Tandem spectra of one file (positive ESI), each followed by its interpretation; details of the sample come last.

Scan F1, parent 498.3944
81.0705:6[C6H9+] 95.0859:6[C7H11+] 118.0866:18[C5H12NO2+] 119.0860:6[C9H11+] 133.1014:6[C10H13+] 145.1011:7[C11H13+] 302.2842:6 334.2575:7 334.3109:10[C22H40NO+] 498.3957:100[C32H52NO3+ (precursor)]
Annotation: Ion formula probably C32H52NO3+. Another ion of the same compound would help confirm this. Elutes at 9.9 min.

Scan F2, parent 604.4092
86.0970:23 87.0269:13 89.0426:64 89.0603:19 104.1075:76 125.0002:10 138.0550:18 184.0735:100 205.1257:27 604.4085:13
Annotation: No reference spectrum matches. No formula scored well. Small ions: 138.0550 C7H8NO2+, 104.1075 C5H14NO+, 89.0603 C4H9O2+, 86.0970 C5H12N+. Possible markers: 104.1075 (choline), 89.0603 (polyethylene glycol unit). Elutes at 10.1 min.

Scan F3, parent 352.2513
95.0862:50[C7H11+] 113.0600:48[C6H9O2+] 124.0066:67[C2H6NO3S+] 171.1382:58[C10H19O2+] 299.2011:55 303.1596:57 317.2119:86 334.2417:100[C17H36NO3S+ loss of H2O] 335.1849:50 352.2525:54[C17H38NO4S+ (precursor)]
Annotation: Ion formula probably C17H38NO4S+. This spectrum alone may not be enough to confirm it. Elutes at 9.8 min.

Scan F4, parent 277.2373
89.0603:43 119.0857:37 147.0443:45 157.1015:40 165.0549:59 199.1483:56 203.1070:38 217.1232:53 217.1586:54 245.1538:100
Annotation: The ion is C15H33O4+. This scan alone may not settle the call. Much of the strong signal is not assigned to this ion. Elutes at 10.0 min.

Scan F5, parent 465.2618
81.0706:47[C6H9+] 93.0706:31[C7H9+] 95.0862:52[C7H11+] 107.0858:33[C8H11+] 109.1016:34[C8H13+] 119.0858:31[C9H11+] 121.1015:39[C9H13+] 135.1170:29[C10H15+] 155.0109:50[C3H8O5P+] 311.2583:100[C19H35O3+]
Annotation: A weak lead: LPG 16:1, C22H43O9P, [M+H-H2O]+. Another ion of the same compound would help confirm this. Elutes at 10.1 min.

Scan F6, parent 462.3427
86.0970:3 104.1075:100[C5H14NO+] 132.1021:20[C6H14NO2+] 462.3428:93[C24H48NO7+ (precursor)]
Annotation: Tentatively LDGCC 14:0, CCCCCCCCCCCCCC(=O)OCC(O)COC(OCC[N+](C)(C)C)C(=O)[O-] or a related isomer (C24H47NO7, [M+H]+). Elutes at 9.9 min.
Chance of each structure for C24H47NO7 [M+H]+: LDGCC 14:0, CCCCCCCCCCCCCC(=O)OCC(O)COC(OCC[N+](C)(C)C)C(=O)[O-]: 63% | other: 37%

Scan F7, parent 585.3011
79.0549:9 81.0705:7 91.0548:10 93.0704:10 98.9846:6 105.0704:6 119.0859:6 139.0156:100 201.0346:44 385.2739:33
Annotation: Ion formula probably C29H47NO9P+. What was isolated is the M+1 isotope of that ion. Elutes at 9.9 min.

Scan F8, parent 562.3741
86.0970:4[C5H12N+] 104.1075:100[C5H14NO+] 132.1021:22[C6H14NO2+] 178.1076:6[C7H16NO4+] 562.3743:65[C32H52NO7+ (precursor)]
Annotation: Tentatively LDGCC 22:6, CCC=CCC=CCC=CCC=CCC=CCC=CCCC(=O)OCC(O)COC(OCC[N+](C)(C)C)C(=O)[O-] or a related isomer (C32H51NO7, [M+H]+). Likely class: Glycerolipids. Elutes at 10.0 min.
Chance of each structure for C32H51NO7 [M+H]+: LDGCC 22:6, CCC=CCC=CCC=CCC=CCC=CCC=CCCC(=O)OCC(O)COC(OCC[N+](C)(C)C)C(=O)[O-]: 66% | CCC=CCC=CCC=CCC=CCC=CCC=CCCC(=O)OC(CO)COC(OCC[N+](C)(C)C)C(=O)[O-] (in silico): 3% | other: 31%

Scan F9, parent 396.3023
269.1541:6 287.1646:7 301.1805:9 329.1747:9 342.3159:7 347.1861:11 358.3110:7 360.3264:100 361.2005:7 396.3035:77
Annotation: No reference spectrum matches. No formula scored well. Precursor loses HCl to 360.3264. Elutes at 9.8 min.

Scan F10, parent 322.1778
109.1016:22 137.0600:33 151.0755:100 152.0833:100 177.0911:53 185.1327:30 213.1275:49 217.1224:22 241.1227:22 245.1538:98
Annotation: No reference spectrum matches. No formula scored well. Small ions: 109.1016 C8H13+. Elutes at 10.2 min.

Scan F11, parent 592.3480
81.0706:20[C6H9+] 93.0703:20[C7H9+] 95.0861:20[C7H11+] 119.0860:18[C9H11+] 130.0502:51[C5H8NO3+] 134.0813:28[C5H12NO3+] 144.0657:100[C6H10NO3+] 184.0731:29[C9H12O4+•] 190.0710:67[C7H12NO5+] 258.2788:17
Annotation: Ion formula probably C32H50NO9+. Elutes at 10.0 min.

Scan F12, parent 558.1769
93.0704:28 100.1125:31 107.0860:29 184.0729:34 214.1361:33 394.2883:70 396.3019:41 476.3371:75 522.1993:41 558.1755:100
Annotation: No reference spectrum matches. No formula scored well. Small ions: 107.0860 C8H11+, 100.1125 C6H14N+, 93.0704 C7H9+. Elutes at 10.1 min.

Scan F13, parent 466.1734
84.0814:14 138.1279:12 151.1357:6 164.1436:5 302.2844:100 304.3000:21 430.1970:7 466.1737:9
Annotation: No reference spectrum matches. No formula scored well. Small ions: 164.1436 C11H18N+, 138.1279 C9H16N+, 84.0814 C5H10N+. Elutes at 10.0 min.

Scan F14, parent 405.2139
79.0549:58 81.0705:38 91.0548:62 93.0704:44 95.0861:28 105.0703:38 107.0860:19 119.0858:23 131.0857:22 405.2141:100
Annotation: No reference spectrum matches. Formula candidates: C23H28F3N2O+ (100% of fragment height). Small ions: 131.0857 C10H11+, 119.0858 C9H11+, 107.0860 C8H11+, 105.0703 C8H9+, 95.0861 C7H11+, 93.0704 C7H9+, 91.0548 C7H7+, 81.0705 C6H9+, 79.0549 C6H7+. Possible markers: 91.0548 (benzyl or tropylium). Elutes at 10.1 min.

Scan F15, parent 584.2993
81.0705:39[C6H9+] 91.0548:33[C7H7+] 93.0704:47[C7H9+] 95.0496:36[C6H7O+] 95.0861:49[C7H11+] 105.0702:50[C8H9+] 107.0860:35[C8H11+] 119.0860:41[C9H11+] 133.1013:35[C10H13+] 385.2744:100[C25H37O3+]
Annotation: Ion formula probably C29H47NO9P+. Elutes at 9.9 min.

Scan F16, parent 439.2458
81.0706:15[C6H9+] 95.0861:21[C7H11+] 98.9847:14[H4O4P+] 107.0860:11[C8H11+] 109.1016:14[C8H13+] 119.0859:11[C9H11+] 147.0807:11[C10H11O+] 155.0105:41[C3H8O5P+] 275.2562:20 285.2426:100[C17H33O3+]
Annotation: Likely the lipid LPG 14:0 (C20H41O9P, [M+H-H2O]+). Elutes at 9.9 min.

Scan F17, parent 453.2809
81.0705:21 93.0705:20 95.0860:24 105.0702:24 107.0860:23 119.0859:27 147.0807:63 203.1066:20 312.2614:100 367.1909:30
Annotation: Ion formula probably C21H43NO7P+. What was isolated is the M+1 isotope of that ion. Elutes at 9.8 min.

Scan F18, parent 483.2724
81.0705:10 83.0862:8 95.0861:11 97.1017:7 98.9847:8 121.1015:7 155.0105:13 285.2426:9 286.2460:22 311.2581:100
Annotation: The ion is C22H44O9P+. Elutes at 10.1 min.

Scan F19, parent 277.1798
85.1018:20[C6H13+] 89.0603:100 133.0862:21 137.0598:43[C8H9O2+] 147.0442:32[C9H7O2+] 151.0966:31 165.0548:37[C9H9O3+] 203.1067:10[C13H15O2+ loss of C4H10O] 221.1173:17[C13H17O3+ loss of C4H8] 245.1534:10
Annotation: Tentatively 3,5-Di-tert-butyl-4-hydroxycinnamic acid, (E)-, CC(C)(C)c1cc(C=CC(=O)O)cc(C(C)(C)C)c1O or a related isomer (C17H24O3, [M+H]+). Elutes at 10.0 min.
Chance of each structure for C17H24O3 [M+H]+: 3,5-Di-tert-butyl-4-hydroxycinnamic acid, (E)-, CC(C)(C)c1cc(C=CC(=O)O)cc(C(C)(C)C)c1O: 17% | other: 83%

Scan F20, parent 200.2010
83.0861:1[C6H11+] 85.1018:1 88.0762:17[C4H10NO+] 95.0860:1 97.1016:1 100.0761:1[C5H10NO+] 102.0917:10[C5H12NO+ loss of C7H14] 116.1072:3[C6H14NO+ loss of C6H12] 130.1227:1[C7H16NO+ loss of C5H10] 200.2009:100[C12H26NO+ (precursor)]
Annotation: [M+H]+ of C12H25NO; probably Dodecanamide, CCCCCCCCCCCC(N)=O or a near isomer. Elutes at 10.1 min.
Chance of each structure for C12H25NO [M+H]+: Dodecanamide, CCCCCCCCCCCC(N)=O: 82% | other: 18%

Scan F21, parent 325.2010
111.0442:6[C6H7O2+] 153.0545:9[C8H9O3+] 181.0493:6[C9H9O4+] 191.1064:6[C12H15O2+] 209.1171:100[C12H17O3+] 219.1013:3 237.1118:81 269.1379:15 293.1744:6 325.2010:3[C18H29O5+ (precursor)]
Annotation: Likely formula C18H28O5 ([M+H]+, ion C18H29O5+). Elutes at 10.1 min.

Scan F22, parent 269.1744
95.0862:34[C7H11+] 107.0859:38[C8H11+] 109.1017:40[C8H13+] 121.1015:38[C9H13+] 135.0807:46[C9H11O+] 149.1325:43[C11H17+] 191.1436:38[C13H19O+ loss of C2H6O3] 195.1385:100[C12H19O2+ loss of C3H6O2] 209.1543:47[C13H21O2+ loss of C2H4O2] 251.2007:39
Annotation: Likely formula C15H24O4 ([M+H]+, ion C15H25O4+). Elutes at 9.8 min.

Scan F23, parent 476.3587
86.0971:3 95.0862:3 104.1075:81[C5H14NO+] 132.1021:16[C6H14NO2+] 476.3586:100[C25H50NO7+ (precursor)]
Annotation: Ion formula probably C25H50NO7+. Elutes at 10.1 min.

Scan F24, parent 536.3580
86.0971:4[C5H12N+] 104.1075:100[C5H14NO+] 132.1021:22[C6H14NO2+] 178.1075:6[C7H16NO4+] 536.3586:74[C30H50NO7+ (precursor)]
Annotation: Ion formula probably C30H50NO7+. This scan alone may not settle the call. Elutes at 9.8 min.

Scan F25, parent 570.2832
86.0971:16[C5H12N+] 88.0400:14[C3H6NO2+] 98.9847:7[H4O4P+] 106.0504:7[C3H8NO3+] 107.0861:7[C8H11+] 125.0001:8[C2H6O4P+] 151.0755:9[C9H11O2+] 184.0735:100[C5H15NO4P+] 185.0771:29 186.0780:17
Annotation: Likely the lipid LPS 22:6 (C28H44NO9P, [M+H]+). Elutes at 10.0 min.

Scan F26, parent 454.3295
86.0971:10[C5H12N+] 104.1075:100[C5H14NO+] 125.0001:6[C2H6O4P+] 184.0735:12[C5H15NO4P+] 454.3242:16
Annotation: Likely the lipid LPC O-14:0 (C22H48NO6P, [M+H]+). Elutes at 9.8 min.

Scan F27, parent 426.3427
75.0448:100[C3H7O2+] 93.0704:66[C7H9+] 107.0859:68[C8H11+] 115.0757:67[C6H11O2+] 119.0858:75[C9H11+] 133.1012:73[C10H13+] 257.1538:82 299.1649:65 345.1707:75 377.1960:98
Annotation: Likely formula C21H44O7 ([M+NH4]+, ion C21H48NO7+). Likely class: Organooxygen compounds. This scan alone may not settle the call. Elutes at 10.0 min.
Chance of each structure for C21H44O7 [M+NH4]+: CCCCCCCCCOCCOCCOCCOCCOCCOCCO: 18% | other: 82%

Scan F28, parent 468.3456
86.0970:11[C5H12N+] 95.0861:4[C7H11+] 104.1075:100[C5H14NO+] 107.0857:4 119.0860:4[C9H11+] 125.0002:6[C2H6O4P+] 143.0705:7[C7H11O3+] 184.0734:16[C5H15NO4P+] 302.2843:18[C21H36N+] 468.3448:19[C23H51NO6P+ (precursor)]
Annotation: Likely the lipid LPC O-15:0 (C23H50NO6P, [M+H]+). Elutes at 10.1 min.

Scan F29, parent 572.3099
81.0705:30[C6H9+] 95.0860:25[C7H11+] 121.1014:38[C9H13+] 135.1170:39[C10H15+] 149.1326:19[C11H17+] 219.2108:65[C16H27+] 237.2213:100[C16H29O+] 255.2319:18[C16H31O2+] 311.2580:91 329.2687:30[C19H37O4+]
Annotation: Likely the lipid SQMG 16:1 (C25H46O11S, [M+NH4]+). Elutes at 9.9 min.

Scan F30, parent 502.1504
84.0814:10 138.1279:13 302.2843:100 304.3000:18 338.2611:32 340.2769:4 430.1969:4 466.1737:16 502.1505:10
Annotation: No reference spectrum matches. No formula scored well. Small ions: 138.1279 C9H16N+, 84.0814 C5H10N+. Elutes at 10.1 min.

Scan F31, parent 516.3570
83.0861:6[C6H11+] 87.0270:24[C4H7S+] 89.0426:96[C4H9S+] 89.0603:42[C4H9O2+] 101.0966:12[C6H13O+] 133.0685:8[C6H13OS+] 145.1225:15[C8H17O2+] 205.1259:100[C10H21O2S+] 249.1513:5 381.2314:11
Annotation: Ion formula probably C24H54NO8S+. This spectrum alone may not be enough to confirm it. Elutes at 10.2 min.

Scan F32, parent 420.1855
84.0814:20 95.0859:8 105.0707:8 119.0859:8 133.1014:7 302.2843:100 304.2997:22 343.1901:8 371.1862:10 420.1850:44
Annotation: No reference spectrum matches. No formula scored well. Small ions: 133.1014 C10H13+, 119.0859 C9H11+, 105.0707 C8H9+, 95.0859 C7H11+, 84.0814 C5H10N+. Possible markers: 84.0814 (lysine or pipecolate immonium). Elutes at 10.0 min.

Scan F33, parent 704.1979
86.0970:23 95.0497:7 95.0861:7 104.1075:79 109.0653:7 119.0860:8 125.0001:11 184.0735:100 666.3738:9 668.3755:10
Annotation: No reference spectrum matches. Formula candidates: C36H34NO14+ (82% of fragment height). If C36H34NO14+: peaks explained: 119.0860 C9H11+, 109.0653 C7H9O+, 104.1075 C5H14NO+, 95.0861 C7H11+, 95.0497 C6H7O+, 86.0970 C5H12N+. Elutes at 10.1 min.

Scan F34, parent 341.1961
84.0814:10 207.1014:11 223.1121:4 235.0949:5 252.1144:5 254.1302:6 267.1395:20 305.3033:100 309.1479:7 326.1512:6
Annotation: Ion formula probably C18H29O6+. This scan alone may not settle the call. Much of the strong signal is not assigned to this ion. Elutes at 9.9 min.

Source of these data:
Source given for the study: environmental samples
Mass spectrometer: Q Exactive
Extract: solid-phase extraction, PPL cartridge
Setting: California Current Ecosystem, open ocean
Material: seawater dissolved organic matter
Project: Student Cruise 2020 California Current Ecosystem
Tags: DOM, Ocean, CCE
Repository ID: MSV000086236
